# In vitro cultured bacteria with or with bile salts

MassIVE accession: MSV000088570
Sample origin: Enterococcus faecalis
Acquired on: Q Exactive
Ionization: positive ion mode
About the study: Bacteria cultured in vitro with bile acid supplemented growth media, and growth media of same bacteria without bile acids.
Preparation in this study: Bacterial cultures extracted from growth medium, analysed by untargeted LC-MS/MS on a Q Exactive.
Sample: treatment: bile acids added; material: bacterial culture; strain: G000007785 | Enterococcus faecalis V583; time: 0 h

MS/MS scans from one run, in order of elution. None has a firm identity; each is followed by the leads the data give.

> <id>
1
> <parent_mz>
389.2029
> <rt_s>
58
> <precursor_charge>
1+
- 57.0704 | 0.06 <C4H9+>
- 70.0654 | 0.23 <C4H8N+>
- 71.0858 | 0.12 <C5H11+>
- 72.0810 | 0.23 <C4H10N+>
- 84.0445 | 0.68 <C4H6NO+>
- 84.0809 | 0.42 <C5H10N+>
- 86.0965 | 0.71 <C5H12N+>
- 102.0551 | 0.26 <C4H8NO2+>
- 110.0713 | 0.09 <C5H8N3+>
- 120.0811 | 0.08 <C8H10N+>
- 129.0661 | 0.75 <C5H9N2O2+>
- 129.1025 | 1.00 <C6H13N2O+>
- 132.1023 | 0.27 <C6H14NO2+>
- 143.1182 | 0.07 <C7H15N2O+>
- 149.0235 | 0.59 <C8H5O3+>
- 197.1291 | 0.08 <C10H17N2O2+ (C6H12N2O5 lost)>
- 212.1030 | 0.19 <C9H14N3O3+ (C7H15NO4 lost)>
- 223.0711 | 0.09
- 240.0980 | 0.45 <C10H14N3O4+ (C6H15NO3 lost)>
- 241.1013 | 0.06
- 243.1341 | 0.16 <C11H19N2O4+ (C5H10N2O3 lost)>
- 258.1088 | 0.08 <C10H16N3O5+ (C6H13NO2 lost)>
END
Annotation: Likely formula C16H28N4O7 ([M+H]+, ion C16H29N4O7+). (p = 1.00).
Candidates for C16H28N4O7 [M+H]+, with the chance of each: Gln-Glu-Ile, CCC(C)C(NC(=O)C(CCC(=O)O)NC(=O)C(N)CCC(N)=O)C(=O)O, p=7%; Gln-Glu-Leu, CC(C)CC(NC(=O)C(CCC(=O)O)NC(=O)C(N)CCC(N)=O)C(=O)O, p=6%; Glu-Gln-Leu, CC(C)CC(NC(=O)C(CCC(N)=O)NC(=O)C(N)CCC(=O)O)C(=O)O, p=3%; none of these, p=84%

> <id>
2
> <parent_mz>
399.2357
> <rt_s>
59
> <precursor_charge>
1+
- 70.0655 | 1.00 <C4H8N+>
- 72.0811 | 0.22 <C4H10N+>
- 84.0445 | 0.14 <C4H6NO+>
- 84.0809 | 0.14 <C5H10N+>
- 86.0965 | 0.53 <C5H12N+>
- 110.0714 | 0.92 <C5H8N3+>
- 112.0872 | 0.08 <C5H10N3+>
- 115.0869 | 0.12 <C5H11N2O+>
- 116.0708 | 0.21 <C5H10NO2+>
- 129.1024 | 0.23 <C6H13N2O+>
- 156.0770 | 0.09 <C6H10N3O2+>
- 158.0926 | 0.27 <C6H12N3O2+>
- 162.1029 | 0.08 <C9H12N3+>
- 166.0613 | 0.41 <C7H8N3O2+>
- 175.1192 | 0.21 <C6H15N4O2+>
- 197.1289 | 0.12 <C10H17N2O2+>
- 207.1240 | 0.12 <C10H15N4O+ (C7H16N2O4 lost)>
- 235.1189 | 0.82 <C11H15N4O2+ (C6H16N2O3 lost)>
- 285.1350 | 0.11 <C15H17N4O2+ (C2H14N2O3 lost)>
- 303.1452 | 0.23 <C15H19N4O3+ (C2H12N2O2 lost)>
- 313.1300 | 0.09
- 399.2351 | 0.65 <C17H31N6O5+ precursor>
END
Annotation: [M+H]+ of C17H30N6O5; a weak lead is Pyroglutamylisoleucylarginine, CCC(C)C(NC(=O)C1CCC(=O)N1)C(=O)NC(CCCN=C(N)N)C(=O)O or something close to it. (p = 0.51)

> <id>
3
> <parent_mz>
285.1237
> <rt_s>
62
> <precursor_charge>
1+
- 70.0654 | 1.00 <C4H8N+>
- 72.0810 | 0.26 <C4H10N+>
- 84.0443 | 0.04 <C4H6NO+>
- 84.0809 | 0.18 <C5H10N+>
- 85.0396 | 0.04 <C3H5N2O+>
- 86.0965 | 0.29 <C5H12N+ (C6H10NNaO3S lost)>
- 110.0715 | 0.12
- 116.0708 | 0.13 <C5H10NO2+ (C6H12NNaOS lost)>
- 118.0861 | 0.05 <C5H12NO2+ (C6H10NNaOS lost)>
- 120.0811 | 0.07 <C8H10N+ (C3H12NNaO3S lost)>
- 127.0869 | 0.21 <C6H11N2O+ (C5H11NaO2S lost)>
- 129.1025 | 0.16 <C6H13N2O+ (C5H9NaO2S lost)>
- 141.1027 | 0.12 <C7H13N2O+ (C4H9NaO2S lost)>
- 143.1181 | 0.07 <C7H15N2O+ (C4H7NaO2S lost)>
- 155.0816 | 0.18 <C7H11N2O2+ (C4H11NaOS lost)>
- 169.0973 | 0.11 <C8H13N2O2+ (C3H9NaOS lost)>
- 172.0404 | 0.16 <C5H11NNaO2S+ (C6H11NO lost)>
- 173.0923 | 0.08 <C7H13N2O3+ (C4H9NaS lost)>
- 197.0926 | 0.07
- 211.1079 | 0.33
- 285.1234 | 0.45 <C11H22N2NaO3S+ precursor>
END
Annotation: Best ion formula, uncertain: C11H22N2NaO3S+. Another ion of the same compound would help confirm this. (p = 0.66)
